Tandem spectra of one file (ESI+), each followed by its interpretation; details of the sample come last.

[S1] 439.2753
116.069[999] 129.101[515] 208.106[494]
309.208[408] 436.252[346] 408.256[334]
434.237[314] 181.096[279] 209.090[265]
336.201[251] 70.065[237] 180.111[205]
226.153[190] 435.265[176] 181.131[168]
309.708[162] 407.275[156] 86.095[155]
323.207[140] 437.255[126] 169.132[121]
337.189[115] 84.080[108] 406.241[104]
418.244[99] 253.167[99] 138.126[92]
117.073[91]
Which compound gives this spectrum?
Low-mass fragments fit 116.069 C5H10NO2+, 86.095 C5H12N+, 84.080 C5H10N+, 70.065 C4H8N+. Possible markers: 86.095 (leucine or isoleucine immonium), 70.065 (proline immonium). No confident formula. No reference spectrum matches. tR 3.8 min.

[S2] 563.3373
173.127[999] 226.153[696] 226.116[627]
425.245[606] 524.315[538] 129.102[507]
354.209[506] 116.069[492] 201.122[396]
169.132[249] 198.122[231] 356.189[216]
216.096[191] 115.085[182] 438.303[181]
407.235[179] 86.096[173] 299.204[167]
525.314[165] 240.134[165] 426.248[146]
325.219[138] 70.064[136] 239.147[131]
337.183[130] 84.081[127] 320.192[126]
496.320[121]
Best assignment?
Low-mass fragments fit 115.085 C5H11N2O+, 86.096 C5H12N+, 84.081 C5H10N+, 70.064 C4H8N+. Possible markers: 86.096 (leucine or isoleucine immonium). No confident formula. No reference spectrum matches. tR 3.8 min.

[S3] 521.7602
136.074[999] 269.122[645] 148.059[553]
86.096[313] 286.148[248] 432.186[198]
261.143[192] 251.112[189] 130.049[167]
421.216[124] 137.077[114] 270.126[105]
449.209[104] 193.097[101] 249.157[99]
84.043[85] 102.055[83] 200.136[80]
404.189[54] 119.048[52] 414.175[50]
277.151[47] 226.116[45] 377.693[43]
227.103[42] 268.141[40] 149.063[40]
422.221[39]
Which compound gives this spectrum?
Low-mass fragments fit 102.055 C4H8NO2+, 86.096 C5H12N+. Possible markers: 86.096 (leucine or isoleucine immonium). No confident formula. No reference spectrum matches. tR 3.8 min.

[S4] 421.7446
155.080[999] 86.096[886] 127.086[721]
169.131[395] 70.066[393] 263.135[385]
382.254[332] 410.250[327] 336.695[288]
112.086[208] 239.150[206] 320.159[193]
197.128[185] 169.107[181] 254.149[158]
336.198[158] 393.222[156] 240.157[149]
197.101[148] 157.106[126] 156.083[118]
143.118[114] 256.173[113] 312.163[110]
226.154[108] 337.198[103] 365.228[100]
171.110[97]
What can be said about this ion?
Low-mass fragments fit 143.118 C7H15N2O+, 86.096 C5H12N+, 70.066 C4H8N+. Possible markers: 86.096 (leucine or isoleucine immonium), 70.066 (proline immonium). No confident formula. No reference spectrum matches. tR 3.8 min.

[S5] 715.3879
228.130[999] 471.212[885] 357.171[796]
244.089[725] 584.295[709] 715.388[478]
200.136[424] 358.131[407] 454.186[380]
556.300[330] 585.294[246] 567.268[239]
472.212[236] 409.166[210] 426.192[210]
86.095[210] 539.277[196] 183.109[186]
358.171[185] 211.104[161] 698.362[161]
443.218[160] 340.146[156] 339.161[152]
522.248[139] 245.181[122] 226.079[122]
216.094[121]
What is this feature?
Mass differences fit NH3 to 698.362. Low-mass fragments fit 86.095 C5H12N+. Possible markers: 86.095 (leucine or isoleucine immonium). No confident formula. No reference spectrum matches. tR 3.9 min.

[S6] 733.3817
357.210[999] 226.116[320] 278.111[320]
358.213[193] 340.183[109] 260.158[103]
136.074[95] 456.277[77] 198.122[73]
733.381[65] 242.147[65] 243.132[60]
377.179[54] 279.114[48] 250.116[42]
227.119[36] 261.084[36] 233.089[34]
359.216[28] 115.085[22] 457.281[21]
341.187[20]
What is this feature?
Tentative composition C34H53N8O10+. A better scan would help confirm this. tR 3.9 min.

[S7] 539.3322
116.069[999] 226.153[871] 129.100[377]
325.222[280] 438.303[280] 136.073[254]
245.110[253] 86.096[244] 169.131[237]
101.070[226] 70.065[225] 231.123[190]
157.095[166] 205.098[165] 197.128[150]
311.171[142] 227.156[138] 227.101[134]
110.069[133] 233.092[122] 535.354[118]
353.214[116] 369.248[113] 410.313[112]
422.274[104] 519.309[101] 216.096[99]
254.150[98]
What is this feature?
Low-mass fragments fit 116.069 C5H10NO2+, 101.070 C4H9N2O+, 86.096 C5H12N+, 70.065 C4H8N+. Possible markers: 86.096 (leucine or isoleucine immonium), 70.065 (proline immonium). No confident formula. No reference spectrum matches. tR 4.0 min.

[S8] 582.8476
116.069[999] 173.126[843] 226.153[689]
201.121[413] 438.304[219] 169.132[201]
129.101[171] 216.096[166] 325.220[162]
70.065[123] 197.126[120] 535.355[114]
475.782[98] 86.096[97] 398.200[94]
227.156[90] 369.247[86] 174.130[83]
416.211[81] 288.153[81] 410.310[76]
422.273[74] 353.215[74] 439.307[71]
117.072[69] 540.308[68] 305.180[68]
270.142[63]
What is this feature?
Low-mass fragments fit 116.069 C5H10NO2+, 86.096 C5H12N+, 70.065 C4H8N+. No confident formula. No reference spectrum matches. tR 4.0 min.

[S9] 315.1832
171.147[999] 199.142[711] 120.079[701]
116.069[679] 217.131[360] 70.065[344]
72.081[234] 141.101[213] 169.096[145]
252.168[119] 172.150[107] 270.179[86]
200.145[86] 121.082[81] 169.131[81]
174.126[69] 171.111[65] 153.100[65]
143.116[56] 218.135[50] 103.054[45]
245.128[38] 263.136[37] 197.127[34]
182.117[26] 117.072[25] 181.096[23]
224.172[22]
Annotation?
Low-mass fragments fit 72.081 C4H10N+, 70.065 C4H8N+. Possible markers: 70.065 (proline immonium). No confident formula. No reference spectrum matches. tR 4.0 min.

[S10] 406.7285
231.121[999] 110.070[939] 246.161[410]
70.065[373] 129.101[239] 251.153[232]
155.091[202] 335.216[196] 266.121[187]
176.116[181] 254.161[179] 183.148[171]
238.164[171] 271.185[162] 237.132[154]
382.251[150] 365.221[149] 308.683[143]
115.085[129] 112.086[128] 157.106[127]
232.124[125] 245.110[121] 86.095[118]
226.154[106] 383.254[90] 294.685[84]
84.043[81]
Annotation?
Low-mass fragments fit 115.085 C5H11N2O+, 86.095 C5H12N+, 70.065 C4H8N+. Possible markers: 70.065 (proline immonium). No confident formula. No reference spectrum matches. tR 4.1 min.

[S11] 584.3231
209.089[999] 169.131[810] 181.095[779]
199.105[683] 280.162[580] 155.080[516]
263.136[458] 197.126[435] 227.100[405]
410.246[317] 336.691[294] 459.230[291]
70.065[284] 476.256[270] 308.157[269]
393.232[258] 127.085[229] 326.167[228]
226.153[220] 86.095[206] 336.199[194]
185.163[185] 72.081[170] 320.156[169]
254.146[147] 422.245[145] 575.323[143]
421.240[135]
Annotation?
Low-mass fragments fit 86.095 C5H12N+, 72.081 C4H10N+, 70.065 C4H8N+. Possible markers: 86.095 (leucine or isoleucine immonium), 70.065 (proline immonium). No confident formula. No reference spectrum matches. tR 4.2 min.

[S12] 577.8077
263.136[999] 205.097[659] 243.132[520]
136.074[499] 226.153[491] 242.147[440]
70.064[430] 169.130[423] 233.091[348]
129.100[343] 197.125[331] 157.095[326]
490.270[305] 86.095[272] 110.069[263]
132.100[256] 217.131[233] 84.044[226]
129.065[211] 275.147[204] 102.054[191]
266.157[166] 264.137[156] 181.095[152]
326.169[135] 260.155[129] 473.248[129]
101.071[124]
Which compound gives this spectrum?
Low-mass fragments fit 129.065 C5H9N2O2+, 102.054 C4H8NO2+, 101.071 C4H9N2O+, 86.095 C5H12N+, 84.044 C4H6NO+, 70.064 C4H8N+. Possible markers: 86.095 (leucine or isoleucine immonium), 84.044 (glutamate or glutamine fragment), 70.064 (proline immonium). No confident formula. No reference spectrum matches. tR 4.2 min.

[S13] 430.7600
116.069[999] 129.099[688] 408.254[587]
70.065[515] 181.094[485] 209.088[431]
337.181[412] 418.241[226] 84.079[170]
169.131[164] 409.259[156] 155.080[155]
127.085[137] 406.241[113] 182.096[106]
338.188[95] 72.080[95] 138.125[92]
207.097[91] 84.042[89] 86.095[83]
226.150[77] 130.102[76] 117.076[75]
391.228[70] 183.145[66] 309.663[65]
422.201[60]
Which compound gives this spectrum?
Low-mass fragments fit 72.080 C4H10N+, 70.065 C4H8N+. Possible markers: 70.065 (proline immonium). No confident formula. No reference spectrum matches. tR 4.2 min.

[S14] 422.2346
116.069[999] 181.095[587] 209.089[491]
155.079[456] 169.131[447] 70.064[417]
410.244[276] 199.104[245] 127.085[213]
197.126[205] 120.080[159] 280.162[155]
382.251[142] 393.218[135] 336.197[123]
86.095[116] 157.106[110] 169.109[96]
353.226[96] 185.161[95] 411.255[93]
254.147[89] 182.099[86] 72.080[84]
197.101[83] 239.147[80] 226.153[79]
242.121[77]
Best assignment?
Low-mass fragments fit 72.080 C4H10N+, 70.064 C4H8N+. Possible markers: 70.064 (proline immonium). No confident formula. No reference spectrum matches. tR 4.2 min.

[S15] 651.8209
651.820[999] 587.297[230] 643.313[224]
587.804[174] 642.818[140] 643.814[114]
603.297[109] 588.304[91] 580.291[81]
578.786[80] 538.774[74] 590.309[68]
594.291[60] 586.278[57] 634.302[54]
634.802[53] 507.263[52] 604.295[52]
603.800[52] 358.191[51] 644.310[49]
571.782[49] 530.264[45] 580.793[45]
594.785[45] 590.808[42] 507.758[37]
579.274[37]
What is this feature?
Mass differences fit CH2O2 + H2O to 587.804. No confident formula. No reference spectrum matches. tR 4.2 min.

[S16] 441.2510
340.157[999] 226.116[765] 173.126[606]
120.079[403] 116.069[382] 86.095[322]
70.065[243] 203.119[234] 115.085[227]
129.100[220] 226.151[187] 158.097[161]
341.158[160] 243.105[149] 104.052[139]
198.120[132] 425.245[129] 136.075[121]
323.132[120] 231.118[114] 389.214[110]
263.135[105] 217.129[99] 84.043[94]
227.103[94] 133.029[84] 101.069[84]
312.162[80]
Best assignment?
Low-mass fragments fit 158.097 C11H12N+, 86.095 C5H12N+, 70.065 C4H8N+. Possible markers: 86.095 (leucine or isoleucine immonium), 70.065 (proline immonium). No confident formula. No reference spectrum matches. tR 4.3 min.

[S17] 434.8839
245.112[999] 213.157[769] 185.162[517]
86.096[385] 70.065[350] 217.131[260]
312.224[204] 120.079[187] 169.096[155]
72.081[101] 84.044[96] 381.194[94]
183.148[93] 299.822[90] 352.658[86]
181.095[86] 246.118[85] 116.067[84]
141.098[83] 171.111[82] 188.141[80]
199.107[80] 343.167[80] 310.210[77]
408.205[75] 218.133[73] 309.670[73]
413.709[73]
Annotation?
Low-mass fragments fit 86.096 C5H12N+, 84.044 C4H6NO+, 72.081 C4H10N+, 70.065 C4H8N+. Possible markers: 86.096 (leucine or isoleucine immonium), 70.065 (proline immonium). No confident formula. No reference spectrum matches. tR 4.3 min.

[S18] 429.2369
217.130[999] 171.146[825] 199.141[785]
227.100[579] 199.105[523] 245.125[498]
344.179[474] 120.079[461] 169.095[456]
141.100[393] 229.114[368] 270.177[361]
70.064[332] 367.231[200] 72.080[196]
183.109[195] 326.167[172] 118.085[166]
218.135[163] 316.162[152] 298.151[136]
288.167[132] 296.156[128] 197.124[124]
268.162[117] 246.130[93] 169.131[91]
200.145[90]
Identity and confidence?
Low-mass fragments fit 118.085 C5H12NO2+, 72.080 C4H10N+, 70.064 C4H8N+. Possible markers: 70.064 (proline immonium). No confident formula. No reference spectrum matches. tR 4.3 min.

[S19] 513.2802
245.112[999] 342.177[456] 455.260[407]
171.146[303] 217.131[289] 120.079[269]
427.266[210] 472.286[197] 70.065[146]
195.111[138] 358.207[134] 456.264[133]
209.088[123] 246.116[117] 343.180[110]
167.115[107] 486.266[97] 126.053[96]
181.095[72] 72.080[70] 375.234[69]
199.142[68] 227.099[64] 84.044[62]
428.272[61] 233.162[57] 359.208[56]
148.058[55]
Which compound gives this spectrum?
Low-mass fragments fit 84.044 C4H6NO+, 72.080 C4H10N+, 70.065 C4H8N+. No confident formula. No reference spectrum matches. tR 4.3 min.

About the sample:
Source given for the study: food metagenome
MS platform: maXis
Preparation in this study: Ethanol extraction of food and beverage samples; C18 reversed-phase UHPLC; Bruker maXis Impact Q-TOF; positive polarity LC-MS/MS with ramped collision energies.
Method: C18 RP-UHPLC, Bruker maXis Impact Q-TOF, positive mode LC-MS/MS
Material: food and beverage
Extract: ethanol
Dataset: Global Foodomics dataset 3500
Tags: food
Accession: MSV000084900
